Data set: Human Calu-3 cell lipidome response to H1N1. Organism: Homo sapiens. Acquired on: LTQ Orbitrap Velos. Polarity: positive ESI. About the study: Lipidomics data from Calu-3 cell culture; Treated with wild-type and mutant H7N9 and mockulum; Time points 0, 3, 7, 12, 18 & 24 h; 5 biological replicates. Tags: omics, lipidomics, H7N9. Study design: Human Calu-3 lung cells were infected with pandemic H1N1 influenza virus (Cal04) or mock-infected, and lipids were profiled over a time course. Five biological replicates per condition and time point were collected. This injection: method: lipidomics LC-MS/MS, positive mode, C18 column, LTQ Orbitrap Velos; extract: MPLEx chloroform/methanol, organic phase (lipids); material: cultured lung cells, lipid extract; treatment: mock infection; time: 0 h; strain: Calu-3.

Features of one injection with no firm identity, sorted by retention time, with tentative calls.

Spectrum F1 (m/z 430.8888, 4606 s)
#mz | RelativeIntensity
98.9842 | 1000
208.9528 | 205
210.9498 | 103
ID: Reads as inorganic or metal-containing ion.

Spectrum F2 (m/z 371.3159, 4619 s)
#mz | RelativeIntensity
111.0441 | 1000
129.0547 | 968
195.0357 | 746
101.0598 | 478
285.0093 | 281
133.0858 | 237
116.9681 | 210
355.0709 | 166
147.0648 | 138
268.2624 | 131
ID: Fragments: 147.0648 C6H11O4+, 129.0547 C6H9O3+, 111.0441 C6H7O2+, 101.0598 C5H9O2+. [M+H]+ of C22H42O4; a weak lead is Di(2-ethylhexyl) adipate, CCCCC(CC)COC(=O)CCCCC(=O)OCC(CC)CCCC or something close to it. Likely class: Fatty Acyls.
Chance of each structure for C22H42O4 [M+H]+: Di(2-ethylhexyl) adipate, CCCCC(CC)COC(=O)CCCCC(=O)OCC(CC)CCCC (0.38); Dioctyl adipate, CCCCCCCCOC(=O)CCCCC(=O)OCCCCCCCC (0.05); not listed (0.57)

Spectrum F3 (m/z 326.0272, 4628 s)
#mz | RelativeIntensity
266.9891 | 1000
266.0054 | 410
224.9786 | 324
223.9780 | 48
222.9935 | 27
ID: Reads as inorganic or metal-containing ion. A better scan would help confirm this.

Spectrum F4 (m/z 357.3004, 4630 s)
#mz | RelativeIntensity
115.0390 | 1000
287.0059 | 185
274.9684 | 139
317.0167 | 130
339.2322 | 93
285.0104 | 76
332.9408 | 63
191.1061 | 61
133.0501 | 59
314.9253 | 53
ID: Likely formula C21H40O4 ([M+H]+, ion C21H41O4+). Likely class: Fatty Acyls.
Chance of each structure for C21H40O4 [M+H]+: 5-hexadecoxy-5-oxopentanoic acid, CCCCCCCCCCCCCCCCOC(=O)CCCC(=O)O (0.13); bis(2-ethylhexyl) pentanedioate, CCCCC(CC)COC(=O)CCCC(=O)OCC(CC)CCCC (0.07); not listed (0.80)

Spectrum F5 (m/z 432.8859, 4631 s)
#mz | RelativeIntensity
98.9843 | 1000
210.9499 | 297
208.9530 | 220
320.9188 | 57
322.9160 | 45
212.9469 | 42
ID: Reads as inorganic or metal-containing ion.

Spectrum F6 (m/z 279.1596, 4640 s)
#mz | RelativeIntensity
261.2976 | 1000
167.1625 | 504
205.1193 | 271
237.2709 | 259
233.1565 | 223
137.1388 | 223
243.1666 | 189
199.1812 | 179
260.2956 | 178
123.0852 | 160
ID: Composition C16H23O4+; not identified further. A better scan would help confirm this. Much of the strong signal is not assigned to this ion.

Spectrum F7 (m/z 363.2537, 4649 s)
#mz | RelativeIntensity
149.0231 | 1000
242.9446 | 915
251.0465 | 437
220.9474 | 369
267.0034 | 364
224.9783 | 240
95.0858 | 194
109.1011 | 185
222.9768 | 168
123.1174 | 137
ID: [M+H]+ of C22H34O4; a weak lead is Diheptyl phthalate, CCCCCCCOC(=O)c1ccccc1C(=O)OCCCCCCC or something close to it.

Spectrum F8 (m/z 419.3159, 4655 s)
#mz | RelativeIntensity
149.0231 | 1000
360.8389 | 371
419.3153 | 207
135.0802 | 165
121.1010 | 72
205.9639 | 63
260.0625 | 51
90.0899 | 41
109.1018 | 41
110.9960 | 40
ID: Fragment formulas: 149.0231 C8H5O3+, 135.0802 C9H11O+. Likely formula C26H42O4 ([M+H]+, ion C26H43O4+).
Chance of each structure for C26H42O4 [M+H]+: Diisononyl phthalate, CC(C)CCCCCCOC(=O)c1ccccc1C(=O)OCCCCCCC(C)C (0.30); Octyl decyl phthalate, CCCCCCCCCCOC(=O)c1ccccc1C(=O)OCCCCCCCC (0.04); not listed (0.66)

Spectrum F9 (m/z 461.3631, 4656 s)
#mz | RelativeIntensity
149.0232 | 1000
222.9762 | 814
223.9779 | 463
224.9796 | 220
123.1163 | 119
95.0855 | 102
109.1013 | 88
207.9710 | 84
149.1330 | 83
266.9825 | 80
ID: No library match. Formula: undetermined. Low-mass fragments fit 149.1330 C11H17+, 123.1163 C9H15+, 109.1013 C8H13+, 95.0855 C7H11+.

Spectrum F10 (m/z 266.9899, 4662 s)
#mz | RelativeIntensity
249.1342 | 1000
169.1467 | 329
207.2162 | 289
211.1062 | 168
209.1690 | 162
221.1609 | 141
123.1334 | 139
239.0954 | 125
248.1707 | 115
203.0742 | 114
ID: Reads as inorganic or metal-containing ion. A better scan would help confirm this.

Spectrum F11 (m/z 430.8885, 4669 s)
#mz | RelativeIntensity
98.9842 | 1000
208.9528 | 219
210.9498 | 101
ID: Reads as inorganic or metal-containing ion.

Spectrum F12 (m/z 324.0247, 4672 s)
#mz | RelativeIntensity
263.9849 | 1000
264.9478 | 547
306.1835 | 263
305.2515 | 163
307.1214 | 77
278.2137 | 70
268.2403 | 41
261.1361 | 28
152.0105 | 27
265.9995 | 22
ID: Reads as inorganic or metal-containing ion. A better scan would help confirm this.

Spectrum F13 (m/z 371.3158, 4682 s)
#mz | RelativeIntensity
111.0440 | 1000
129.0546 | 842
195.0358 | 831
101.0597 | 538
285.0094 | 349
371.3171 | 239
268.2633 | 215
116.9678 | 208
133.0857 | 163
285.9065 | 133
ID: Fragment formulas: 129.0546 C6H9O3+, 111.0440 C6H7O2+, 101.0597 C5H9O2+. [M+H]+ of C22H42O4; best candidate, uncertain: Di(2-ethylhexyl) adipate, CCCCC(CC)COC(=O)CCCCC(=O)OCC(CC)CCCC. Likely class: Fatty Acyls.
Chance of each structure for C22H42O4 [M+H]+: Di(2-ethylhexyl) adipate, CCCCC(CC)COC(=O)CCCCC(=O)OCC(CC)CCCC (0.66); Dioctyl adipate, CCCCCCCCOC(=O)CCCCC(=O)OCCCCCCCC (0.08); 6-hexadecoxy-6-oxohexanoic acid, CCCCCCCCCCCCCCCCOC(=O)CCCCC(=O)O (0.03); not listed (0.23)

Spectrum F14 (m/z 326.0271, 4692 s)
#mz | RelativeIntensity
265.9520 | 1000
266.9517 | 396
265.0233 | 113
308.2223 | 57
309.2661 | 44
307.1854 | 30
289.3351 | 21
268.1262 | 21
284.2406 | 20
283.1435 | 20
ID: Reads as inorganic or metal-containing ion. A better scan would help confirm this.

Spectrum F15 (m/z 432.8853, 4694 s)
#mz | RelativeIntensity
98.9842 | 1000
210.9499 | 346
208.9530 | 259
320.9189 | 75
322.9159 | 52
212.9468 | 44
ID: Reads as inorganic or metal-containing ion.
